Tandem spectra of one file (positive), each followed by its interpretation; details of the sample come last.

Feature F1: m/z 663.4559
40-100% | 495.2676 [C30H40O4P+]; 551.3303 [C34H48O4P+]; 607.3923 [C38H56O4P+]
10-40% | 439.2034 [C26H32O4P+]
0-10% | 241.9446; 295.2242; 468.4770; 663.4539 [C42H64O4P+ precursor]
Result: Likely Tris(2,4-di-tert-butylphenyl)phosphate, CC(C)(C)c1ccc(OP(=O)(Oc2ccc(C(C)(C)C)cc2C(C)(C)C)Oc2ccc(C(C)(C)C)cc2C(C)(C)C)c(C(C)(C)C)c1 (C42H63O4P, [M+H]+). Class: Organic phosphoric acids and derivatives. (p = 0.80).
Possible structures for C42H63O4P [M+H]+ (probability): Tris(2,4-di-tert-butylphenyl)phosphate, CC(C)(C)c1ccc(OP(=O)(Oc2ccc(C(C)(C)C)cc2C(C)(C)C)Oc2ccc(C(C)(C)C)cc2C(C)(C)C)c(C(C)(C)C)c1: 0.80; tris(3,5-ditert-butylphenyl) phosphate, CC(C)(C)c1cc(OP(=O)(Oc2cc(C(C)(C)C)cc(C(C)(C)C)c2)Oc2cc(C(C)(C)C)cc(C(C)(C)C)c2)cc(C(C)(C)C)c1: 0.04; not listed: 0.16

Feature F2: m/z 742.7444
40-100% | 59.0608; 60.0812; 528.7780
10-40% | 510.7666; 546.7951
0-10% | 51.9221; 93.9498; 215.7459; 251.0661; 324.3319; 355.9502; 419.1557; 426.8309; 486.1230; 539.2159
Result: By mass alone: 60.0812 C3H10N+, 59.0608 C2H7N2+. No confident formula. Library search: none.

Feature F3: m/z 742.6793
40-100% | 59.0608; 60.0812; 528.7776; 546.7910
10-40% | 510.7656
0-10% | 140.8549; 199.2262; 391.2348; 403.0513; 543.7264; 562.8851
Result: By mass alone: 60.0812 C3H10N+, 59.0608 C2H7N2+. No confident formula. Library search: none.

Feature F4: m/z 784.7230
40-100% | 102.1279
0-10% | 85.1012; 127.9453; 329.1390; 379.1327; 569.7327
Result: By mass alone: 102.1279 C6H16N+, 85.1012 C6H13+. No confident formula. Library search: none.

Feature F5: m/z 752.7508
40-100% | 734.7422 [C48H96NO3+]
10-40% | 60.0446 [C2H6NO+]; 88.1120 [C5H14N+]; 338.3420 [C22H44NO+]; 356.3497; 741.6552
0-10% | 566.5363; 633.7341; 678.7753
Result: A weak lead: Cer 48:0;O3, C48H97NO4, [M+H]+. (p = 0.68).

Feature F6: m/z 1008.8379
40-100% | 184.0735 [C5H15NO4P+]
0-10% | 159.1502; 169.2211; 177.8850; 275.3346; 290.8871; 295.3152; 501.8888
Result: Likely the lipid PC 52:3 (C60H114NO8P, [M+H]+). (p = 0.72).

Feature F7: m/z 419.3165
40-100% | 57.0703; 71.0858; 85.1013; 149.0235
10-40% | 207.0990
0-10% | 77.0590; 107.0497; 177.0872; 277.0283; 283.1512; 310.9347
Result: Ranked ion formulas (unconfirmed): C26H43O4+ (score 0.90, explains 71%). If right, neutral C26H42O4, [M+H]+. If C26H43O4+: main product ions: 149.0235 C8H5O3+, 107.0497 C7H7O+, 85.1013 C6H13+, 71.0858 C5H11+, 57.0703 C4H9+. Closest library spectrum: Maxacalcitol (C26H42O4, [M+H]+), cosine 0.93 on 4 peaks; too weak to name it.

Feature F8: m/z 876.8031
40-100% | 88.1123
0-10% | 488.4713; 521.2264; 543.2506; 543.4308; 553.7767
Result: Ion formula probably C55H106NO6+. (p = 0.80).

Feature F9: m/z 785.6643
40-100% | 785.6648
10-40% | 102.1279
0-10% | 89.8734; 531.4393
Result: Composition C48H90NaO6+; not identified further. This ion alone may not settle the call.

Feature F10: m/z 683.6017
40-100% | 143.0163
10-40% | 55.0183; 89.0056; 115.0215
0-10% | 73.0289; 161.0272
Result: By mass alone: 55.0183 C3H3O+. Ranked ion formulas (unconfirmed): C42H83O4S+ (score 0.12, explains 88%). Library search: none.

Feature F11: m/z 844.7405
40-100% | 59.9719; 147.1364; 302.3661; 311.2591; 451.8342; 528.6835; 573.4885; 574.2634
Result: Ion formula probably C53H98NO6+.

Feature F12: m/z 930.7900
40-100% | 184.0736 [C5H15NO4P+]
0-10% | 435.8760
Result: Ion C54H109NO8P+, likely [M+H]+ of C54H108NO8P; structure open. Class: Glycerophospholipids. (p = 0.88).

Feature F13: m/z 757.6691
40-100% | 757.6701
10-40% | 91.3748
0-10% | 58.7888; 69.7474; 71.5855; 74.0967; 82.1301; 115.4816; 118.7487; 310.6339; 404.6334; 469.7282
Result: Composition C47H90NaO5+; not identified further. This ion alone may not settle the call.

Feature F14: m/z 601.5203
40-100% | 601.5193 [C39H69O4+ precursor]
10-40% | 67.0545 [C5H7+]; 69.0701 [C5H9+]; 81.0700 [C6H9+]; 83.0857 [C6H11+]; 95.0857 [C7H11+]; 97.1012 [C7H13+]; 109.1013 [C8H13+]; 121.1014 [C9H13+]; 123.1170 [C9H15+]; 135.1165 [C10H15+]; 265.2528 [C18H33O+]
0-10% | 93.0701 [C7H9+]; 107.0858 [C8H11+]; 133.0865; 149.1325 [C11H17+]; 163.1484 [C12H19+]; 263.2375 [C18H31O+]
Result: Ion C39H69O4+, likely [M+H-H2O]+ of C39H70O5; structure open. Class: Glycerolipids. (p = 0.89).

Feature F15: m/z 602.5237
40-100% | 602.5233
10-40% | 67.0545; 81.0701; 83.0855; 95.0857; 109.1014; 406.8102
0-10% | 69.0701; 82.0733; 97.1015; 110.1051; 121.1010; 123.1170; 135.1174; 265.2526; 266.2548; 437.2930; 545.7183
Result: Ion formula probably C39H69O4+.

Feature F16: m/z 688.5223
40-100% | 89.0597 [C4H9O2+]; 133.0862 [C6H13O3+]; 369.3506 [C27H45+]
10-40% | 55.9576; 59.0495 [C3H7O+]; 73.0589; 103.1424; 177.1125 [C8H17O4+]; 329.0693; 471.2682; 503.3076 [C22H47O12+]; 582.6725
0-10% | 65.0703
Result: Ion C34H74NO12+, likely [M+NH4]+ of C34H70O12; structure open. A better scan would help confirm this. (p = 0.73).
Possible structures for C34H70O12 [M+NH4]+ (probability): CCCCCCCCCCCCOCCOCCOCCOCCOCCOCCOCCOCCOCCOCCOCCO: 0.48; not listed: 0.52

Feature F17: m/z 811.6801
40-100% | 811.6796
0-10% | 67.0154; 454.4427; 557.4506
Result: Composition C50H92NaO6+; not identified further. This ion alone may not settle the call.

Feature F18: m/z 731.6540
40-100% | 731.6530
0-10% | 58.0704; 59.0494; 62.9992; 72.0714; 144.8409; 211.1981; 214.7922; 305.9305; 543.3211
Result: Composition C45H88NaO5+; not identified further. This ion alone may not settle the call.

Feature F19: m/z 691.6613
40-100% | 691.6597 [C45H87O4+ precursor]
10-40% | 57.0702 [C4H9+]; 71.0857 [C5H11+]; 81.0702 [C6H9+]; 83.0858 [C6H11+]; 85.1014 [C6H13+]
0-10% | 60.0845; 95.0857 [C7H11+]; 96.9982; 97.1006 [C7H13+]; 109.1018 [C8H13+]
Result: Ion formula probably C45H87O4+.

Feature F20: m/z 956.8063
40-100% | 184.0735 [C5H15NO4P+]
0-10% | 956.7992 [C56H111NO8P+ precursor]
Result: Likely the lipid PC 48:1 (C56H110NO8P, [M+H]+). (p = 0.80).

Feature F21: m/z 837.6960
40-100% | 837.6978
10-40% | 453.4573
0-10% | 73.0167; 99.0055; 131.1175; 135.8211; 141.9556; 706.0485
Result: Composition C52H94NaO6+; not identified further. This ion alone may not settle the call.

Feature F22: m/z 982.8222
40-100% | 184.0736 [C5H15NO4P+]
0-10% | 982.8094
Result: Ion C58H113NO8P+, likely [M+H]+ of C58H112NO8P; structure open. Class: Glycerophospholipids. (p = 0.81).

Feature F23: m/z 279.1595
40-100% | 149.0236 [C8H5O3+]
0-10% | 57.0703; 180.9044; 209.0813
Result: Tentatively Dibutyl phthalate, CCCCOC(=O)c1ccccc1C(=O)OCCCC or a related isomer (C16H22O4, [M+H]+). Class: Benzene and substituted derivatives. (p = 0.67).
Possible structures for C16H22O4 [M+H]+ (probability): Dibutyl phthalate, CCCCOC(=O)c1ccccc1C(=O)OCCCC: 0.67; Diisobutyl phthalate, CC(C)COC(=O)c1ccccc1C(=O)OCC(C)C: 0.09; not listed: 0.24

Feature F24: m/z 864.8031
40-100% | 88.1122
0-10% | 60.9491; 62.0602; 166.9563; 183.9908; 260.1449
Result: Ion formula probably C54H106NO6+. (p = 0.86).

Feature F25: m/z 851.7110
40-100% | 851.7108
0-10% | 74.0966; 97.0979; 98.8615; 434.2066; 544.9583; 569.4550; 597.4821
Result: Composition C53H96NaO6+; not identified further. This ion alone may not settle the call.

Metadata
Sample origin: Homo sapiens
Acquired on: Thermo Q Exactive Orbitrap
Study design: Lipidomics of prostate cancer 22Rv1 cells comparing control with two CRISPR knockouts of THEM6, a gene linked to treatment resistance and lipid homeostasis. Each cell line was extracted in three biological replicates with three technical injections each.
This injection: material: prostate cancer cells; genotype: THEM6 knockout 1 (CRISPR); strain: 22Rv1; extract: butanol-methanol 1:1; condition: 22rv1_T6_KO1
Data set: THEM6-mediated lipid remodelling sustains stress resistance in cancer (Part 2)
